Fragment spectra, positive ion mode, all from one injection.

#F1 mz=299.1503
{"ms2": {"79.055": [33, "C6H7+"], "81.035": 8, "81.069": [16, "C6H9+"], "83.048": [16, "C5H7O+"], "91.054": [23, "C7H7+"], "93.070": [12, "C7H9+"], "95.086": [7, "C7H11+"], "105.071": [17, "C8H9+"], "106.074": 8, "107.086": [100, "C8H11+"], "108.090": 7, "111.068": 12, "119.060": 22, "119.092": 8, "127.067": 11, "130.969": 7, "131.085": [12, "C10H11+"], "133.102": [6, "C10H13+"], "134.067": 7, "135.079": [7, "C9H11O+"], "175.154": 6, "235.167": 14, "252.270": 24, "261.179": 7, "265.272": 7, "275.194": 6, "282.279": 77, "283.281": 16}}
Call: Best ion formula, uncertain: C15H23O6+. A better scan would help confirm this. Retention time: 168 s.

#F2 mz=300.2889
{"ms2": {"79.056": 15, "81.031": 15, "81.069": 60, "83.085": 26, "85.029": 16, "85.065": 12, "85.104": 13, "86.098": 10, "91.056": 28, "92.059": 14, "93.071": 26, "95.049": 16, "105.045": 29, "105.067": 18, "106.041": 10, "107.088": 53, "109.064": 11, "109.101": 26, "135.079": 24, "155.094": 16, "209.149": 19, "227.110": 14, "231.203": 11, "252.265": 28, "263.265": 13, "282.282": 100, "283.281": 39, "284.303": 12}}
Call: The ion is C18H38NO2+. Retention time: 170 s.

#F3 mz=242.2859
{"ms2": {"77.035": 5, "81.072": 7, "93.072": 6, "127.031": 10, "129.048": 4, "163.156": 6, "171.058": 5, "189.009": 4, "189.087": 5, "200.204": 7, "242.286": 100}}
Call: Best ion formula, uncertain: C16H36N+. A better scan would help confirm this. Retention time: 176 s.

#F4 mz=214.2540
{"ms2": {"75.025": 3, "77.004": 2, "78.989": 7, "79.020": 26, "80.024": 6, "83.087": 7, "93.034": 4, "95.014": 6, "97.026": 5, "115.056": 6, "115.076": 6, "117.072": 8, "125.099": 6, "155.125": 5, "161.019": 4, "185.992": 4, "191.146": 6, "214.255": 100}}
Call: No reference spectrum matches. No confident formula. Retention time: 165 s.

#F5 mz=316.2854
{"ms2": {"78.006": 15, "79.054": [100, "C6H7+"], "81.071": [93, "C6H9+"], "91.055": [35, "C7H7+"], "93.036": 22, "93.069": [23, "C7H9+"], "95.085": [84, "C7H11+"], "96.087": 22, "97.103": 18, "105.070": [23, "C8H9+"], "107.088": 17, "109.069": 15, "109.102": [33, "C8H13+"], "119.084": [32, "C9H11+"], "121.100": [42, "C9H13+"], "127.072": 14, "133.103": 48, "135.116": [18, "C10H15+"], "137.094": 14, "138.056": 16, "143.087": 27, "189.166": 16, "251.233": 21, "261.225": 16, "263.237": [21, "C18H31O+ (loss of 2 H2O + NH3)"], "268.230": 18, "279.244": 15, "296.271": 15}}
Call: Best ion formula, uncertain: C18H38NO3+. Retention time: 168 s.

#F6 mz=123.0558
{"ms2": {"78.032": 4, "80.049": [65, "C5H6N+ (loss of HNCO)"], "81.057": 10, "81.070": 9, "83.062": 8, "91.056": 7, "95.087": 4, "96.044": [30, "C5H6NO+ (loss of HCN)"], "105.071": 5, "108.055": 11, "123.056": [100, "C6H7N2O+ (precursor)"]}}
Call: Likely Nicotinamide, NC(=O)c1cccnc1 (C6H6N2O, [M+H]+). A better scan would help confirm this. Retention time: 161 s.
Possible structures for C6H6N2O [M+H]+ (probability): 89% Nicotinamide, NC(=O)c1cccnc1; 11% other

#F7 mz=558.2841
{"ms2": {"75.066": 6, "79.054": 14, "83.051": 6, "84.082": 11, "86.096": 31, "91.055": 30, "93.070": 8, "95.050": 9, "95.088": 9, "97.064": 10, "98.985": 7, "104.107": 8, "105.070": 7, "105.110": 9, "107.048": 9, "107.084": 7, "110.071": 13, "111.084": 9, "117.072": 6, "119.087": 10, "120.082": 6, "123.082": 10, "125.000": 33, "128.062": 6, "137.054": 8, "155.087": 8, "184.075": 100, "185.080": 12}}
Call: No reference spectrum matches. Ranked ion formulas (unconfirmed): C27H45NO9P+ 0.17. Small ions: 120.082 C8H10N+, 105.070 C8H9+, 104.107 C5H14NO+, 91.055 C7H7+, 86.096 C5H12N+, 84.082 C5H10N+. Commonly read as 91.055 (benzyl or tropylium), though other structures fit. Retention time: 161 s.

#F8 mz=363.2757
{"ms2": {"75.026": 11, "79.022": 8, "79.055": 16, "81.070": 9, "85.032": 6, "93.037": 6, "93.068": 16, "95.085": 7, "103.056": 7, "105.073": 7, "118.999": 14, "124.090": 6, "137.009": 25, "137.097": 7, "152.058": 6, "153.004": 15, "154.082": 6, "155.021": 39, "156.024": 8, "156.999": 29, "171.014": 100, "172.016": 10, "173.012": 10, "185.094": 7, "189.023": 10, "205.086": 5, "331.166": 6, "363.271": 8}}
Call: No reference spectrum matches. No confident formula. Small ions: 79.055 C6H7+. Retention time: 163 s.

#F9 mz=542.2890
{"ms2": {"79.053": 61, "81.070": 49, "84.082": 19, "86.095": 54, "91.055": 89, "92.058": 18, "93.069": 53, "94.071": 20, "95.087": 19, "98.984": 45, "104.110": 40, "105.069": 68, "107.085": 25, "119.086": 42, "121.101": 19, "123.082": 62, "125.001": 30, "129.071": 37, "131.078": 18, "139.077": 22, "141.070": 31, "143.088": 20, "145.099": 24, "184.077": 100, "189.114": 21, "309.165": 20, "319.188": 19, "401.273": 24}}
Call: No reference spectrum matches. No confident formula. Mass differences fit C2H8NO4P to 401.273. Small ions: 139.077 C8H11O2+, 129.071 C10H9+, 123.082 C8H11O+, 119.086 C9H11+, 107.085 C8H11+, 95.087 C7H11+, 91.055 C7H7+, 86.095 C5H12N+, 84.082 C5H10N+, 81.070 C6H9+. Commonly read as 91.055 (benzyl or tropylium), 86.095 (leucine or isoleucine immonium), 84.082 (lysine or pipecolate immonium), though other structures fit. Retention time: 161 s.

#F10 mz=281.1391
{"ms2": {"79.055": [21, "C6H7+"], "81.033": [11, "C5H5O+"], "81.070": [41, "C6H9+"], "82.063": 9, "83.088": 10, "91.053": [23, "C7H7+"], "93.066": 13, "94.942": 8, "99.045": [12, "C5H7O2+"], "103.053": [7, "C8H7+"], "105.069": [39, "C8H9+"], "107.086": [100, "C8H11+"], "109.065": [8, "C7H9O+"], "111.045": [6, "C6H7O2+"], "119.074": 10, "122.065": 7, "131.088": 9, "133.066": [24, "C9H9O+"], "135.078": 13, "137.090": 11, "157.101": [8, "C12H13+"], "159.119": 7, "166.163": 9, "185.136": 10, "204.136": 8, "205.126": 9, "221.187": 8, "279.214": 11}}
Call: C15H21O5+; most likely C15H20O5 as [M+H]+. No structure assigned. Retention time: 168 s.

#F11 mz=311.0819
{"ms2": {"79.057": 8, "80.050": [7, "C5H6N+"], "81.071": [13, "C6H9+"], "83.085": [8, "C6H11+"], "91.053": [14, "C7H7+"], "92.050": [41, "C6H6N+"], "93.056": 7, "97.030": [6, "C5H5O2+"], "99.055": [13, "C4H7N2O+"], "105.070": [15, "C8H9+"], "108.044": [81, "C6H6NO+"], "110.059": [7, "C6H8NO+"], "123.081": [12, "C8H11O+"], "135.119": 9, "147.115": 9, "154.061": [7, "C6H8N3O2+"], "155.079": 7, "156.014": 23, "156.078": [100, "C6H10N3O2+"], "173.061": 13, "183.140": 6, "195.140": 7, "233.190": 7, "245.106": 8, "246.106": 7, "277.218": 19, "294.240": 13, "311.082": [22, "C12H15N4O4S+ (precursor)"]}}
Call: Likely Sulfadimethoxine, COc1cc(NS(=O)(=O)c2ccc(N)cc2)nc(OC)n1 (C12H14N4O4S, [M+H]+). Retention time: 168 s.
Possible structures for C12H14N4O4S [M+H]+ (probability): 76% Sulfadimethoxine, COc1cc(NS(=O)(=O)c2ccc(N)cc2)nc(OC)n1; 6% sulphamoprine, COc1cc(OC)nc(NS(=O)(=O)c2ccc(N)cc2)n1; 3% Cn1c(NS(=O)(=O)c2ccc(N)cc2)cc(=O)n(C)c1=O (in silico); 15% other

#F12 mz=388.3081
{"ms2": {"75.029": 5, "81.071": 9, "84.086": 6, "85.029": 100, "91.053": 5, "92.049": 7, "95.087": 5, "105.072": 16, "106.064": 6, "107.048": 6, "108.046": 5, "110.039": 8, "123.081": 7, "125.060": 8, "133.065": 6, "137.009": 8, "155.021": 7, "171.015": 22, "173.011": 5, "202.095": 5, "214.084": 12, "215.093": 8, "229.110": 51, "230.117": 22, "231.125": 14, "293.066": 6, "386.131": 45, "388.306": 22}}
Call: Best ion formula, uncertain: C21H42NO5+. A better scan would help confirm this. Retention time: 160 s.

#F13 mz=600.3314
{"ms2": {"79.053": 3, "81.070": 3, "84.081": 4, "86.096": [33, "C5H12N+"], "91.054": [4, "C7H7+"], "98.985": 4, "101.058": 2, "102.053": 3, "104.106": [23, "C5H14NO+"], "119.087": [5, "C9H11+"], "120.081": [4, "C8H10N+"], "123.043": 2, "123.083": 6, "124.999": 32, "129.066": 3, "143.012": 3, "165.056": 2, "184.075": 100, "185.077": 5, "209.118": 3, "213.059": 3, "230.248": 3, "256.098": [6, "C15H14NO3+"], "272.172": 3, "291.159": 2, "554.287": [7, "C28H45NO8P+ (loss of C2H6O)"], "582.315": 3, "600.329": [5, "C30H51NO9P+ (precursor)"]}}
Call: The ion is C30H51NO9P+. Retention time: 159 s.

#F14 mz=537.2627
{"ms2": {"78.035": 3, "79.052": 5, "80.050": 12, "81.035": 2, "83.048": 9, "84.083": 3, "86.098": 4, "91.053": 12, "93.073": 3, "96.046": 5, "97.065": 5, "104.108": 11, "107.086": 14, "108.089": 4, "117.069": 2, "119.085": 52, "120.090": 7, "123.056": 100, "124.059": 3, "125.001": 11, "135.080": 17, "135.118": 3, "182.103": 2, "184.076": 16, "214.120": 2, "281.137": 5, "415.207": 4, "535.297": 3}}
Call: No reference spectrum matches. No confident formula. Small ions: 107.086 C8H11+, 104.108 C5H14NO+, 96.046 C5H6NO+, 80.050 C5H6N+. Retention time: 167 s.

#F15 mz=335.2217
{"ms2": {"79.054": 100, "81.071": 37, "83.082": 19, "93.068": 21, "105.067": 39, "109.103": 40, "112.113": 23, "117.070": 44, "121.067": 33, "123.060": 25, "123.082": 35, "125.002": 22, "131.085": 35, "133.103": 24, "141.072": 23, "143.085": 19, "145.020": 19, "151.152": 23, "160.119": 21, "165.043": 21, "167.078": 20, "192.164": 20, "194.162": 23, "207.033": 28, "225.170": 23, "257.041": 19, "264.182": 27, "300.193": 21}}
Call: C20H31O4+; most likely C20H30O4 as [M+H]+. No structure assigned. Much of the strong signal is not assigned to this ion. Retention time: 164 s.

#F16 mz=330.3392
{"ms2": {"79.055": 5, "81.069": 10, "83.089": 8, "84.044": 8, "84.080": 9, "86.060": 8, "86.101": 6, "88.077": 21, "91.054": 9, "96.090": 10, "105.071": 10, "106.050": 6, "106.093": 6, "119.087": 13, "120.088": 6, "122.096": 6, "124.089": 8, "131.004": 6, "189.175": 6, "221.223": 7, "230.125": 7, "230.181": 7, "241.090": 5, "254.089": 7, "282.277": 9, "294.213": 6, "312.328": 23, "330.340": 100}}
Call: Best ion formula, uncertain: C20H44NO2+. A better scan would help confirm this. Retention time: 176 s.

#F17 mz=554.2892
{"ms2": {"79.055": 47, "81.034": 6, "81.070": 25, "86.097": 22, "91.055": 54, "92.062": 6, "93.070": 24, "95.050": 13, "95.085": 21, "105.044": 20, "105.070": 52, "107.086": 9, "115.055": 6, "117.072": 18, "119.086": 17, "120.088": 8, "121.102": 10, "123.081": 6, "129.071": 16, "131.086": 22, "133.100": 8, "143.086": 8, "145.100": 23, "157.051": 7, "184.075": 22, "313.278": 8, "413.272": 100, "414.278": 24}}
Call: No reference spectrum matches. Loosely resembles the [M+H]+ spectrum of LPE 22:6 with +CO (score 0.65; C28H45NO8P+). No confident formula. Mass differences fit C2H8NO4P to 413.272. Small ions: 143.086 C11H11+, 131.086 C10H11+, 129.071 C10H9+, 121.102 C9H13+, 119.086 C9H11+, 115.055 C9H7+, 107.086 C8H11+, 105.070 C8H9+, 95.050 C6H7O+, 93.070 C7H9+, 91.055 C7H7+, 86.097 C5H12N+, 81.070 C6H9+, 79.055 C6H7+. Commonly read as 91.055 (benzyl or tropylium), though other structures fit. Retention time: 177 s.

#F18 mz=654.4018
{"ms2": {"86.097": [21, "C5H12N+"], "125.001": 22, "184.075": 100, "185.078": 8, "618.387": 3, "651.427": 2, "654.401": [4, "C31H61NO11P+ (precursor)"]}}
Call: Best ion formula, uncertain: C31H61NO11P+. This ion alone may not settle the call. Retention time: 175 s.

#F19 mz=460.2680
{"ms2": {"79.053": [8, "C6H7+"], "81.032": 5, "84.083": 5, "85.028": [16, "C4H5O2+"], "86.099": 11, "90.059": 5, "91.055": [20, "C7H7+"], "95.083": 6, "104.061": 5, "105.071": [6, "C8H9+"], "107.086": [41, "C8H11+"], "108.089": 13, "109.064": 4, "115.058": 9, "117.068": 8, "119.064": 14, "119.085": [100, "C9H11+"], "120.089": 21, "123.081": [5, "C8H11O+"], "135.080": [28, "C9H11O+"], "135.117": [5, "C10H15+"], "136.091": 4, "143.009": 4, "152.090": 4, "268.245": 4, "281.138": [8, "C15H21O5+"], "282.139": 6, "415.214": [14, "C24H31O6+ (loss of C2H7N)"]}}
Call: The ion is C26H38NO6+. A better scan would help confirm this. Retention time: 167 s.

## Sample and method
Sample origin: Mus musculus
Acquired on: maXis
Study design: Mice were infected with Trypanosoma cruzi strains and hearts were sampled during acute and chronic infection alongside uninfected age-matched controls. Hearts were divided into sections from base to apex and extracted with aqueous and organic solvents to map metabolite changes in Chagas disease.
Health: uninfected control
Material: heart tissue
Data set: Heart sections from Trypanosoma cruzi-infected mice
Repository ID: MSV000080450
